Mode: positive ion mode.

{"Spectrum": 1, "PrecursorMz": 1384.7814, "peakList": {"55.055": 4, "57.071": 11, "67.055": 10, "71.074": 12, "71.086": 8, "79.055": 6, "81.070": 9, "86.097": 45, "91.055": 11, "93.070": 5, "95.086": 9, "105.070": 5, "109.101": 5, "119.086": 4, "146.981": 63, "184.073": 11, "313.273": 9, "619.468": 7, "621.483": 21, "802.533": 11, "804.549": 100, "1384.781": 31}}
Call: Fragments with one fitting formula: 95.086 C7H11+, 91.055 C7H7+, 86.097 C5H12N+, 81.070 C6H9+, 79.055 C6H7+, 71.086 C5H11+, 67.055 C5H7+. Eluted at 15.0 min.

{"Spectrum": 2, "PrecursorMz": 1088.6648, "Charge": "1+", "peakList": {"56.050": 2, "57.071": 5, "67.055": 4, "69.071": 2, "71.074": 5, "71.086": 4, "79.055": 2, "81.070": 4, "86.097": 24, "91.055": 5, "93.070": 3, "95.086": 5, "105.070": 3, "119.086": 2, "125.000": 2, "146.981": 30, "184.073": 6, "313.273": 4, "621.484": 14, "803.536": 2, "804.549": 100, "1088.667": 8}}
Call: Fragments with one fitting formula: 91.055 C7H7+, 86.097 C5H12N+. Eluted at 15.0 min.

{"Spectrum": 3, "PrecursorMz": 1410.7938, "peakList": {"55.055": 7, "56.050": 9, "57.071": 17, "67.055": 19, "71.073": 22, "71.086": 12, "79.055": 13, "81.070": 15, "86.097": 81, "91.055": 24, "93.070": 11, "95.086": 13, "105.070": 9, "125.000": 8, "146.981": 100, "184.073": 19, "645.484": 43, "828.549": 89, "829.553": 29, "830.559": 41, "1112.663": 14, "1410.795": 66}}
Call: Fragments with one fitting formula: 105.070 C8H9+, 95.086 C7H11+, 93.070 C7H9+, 91.055 C7H7+, 86.097 C5H12N+, 81.070 C6H9+, 79.055 C6H7+, 71.086 C5H11+, 67.055 C5H7+, 55.055 C4H7+. Eluted at 15.0 min.

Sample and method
Sample origin: Homo sapiens
Study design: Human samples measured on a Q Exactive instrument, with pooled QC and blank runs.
Method: Q Exactive
Project: data grenoble-08-06-2020-blabla
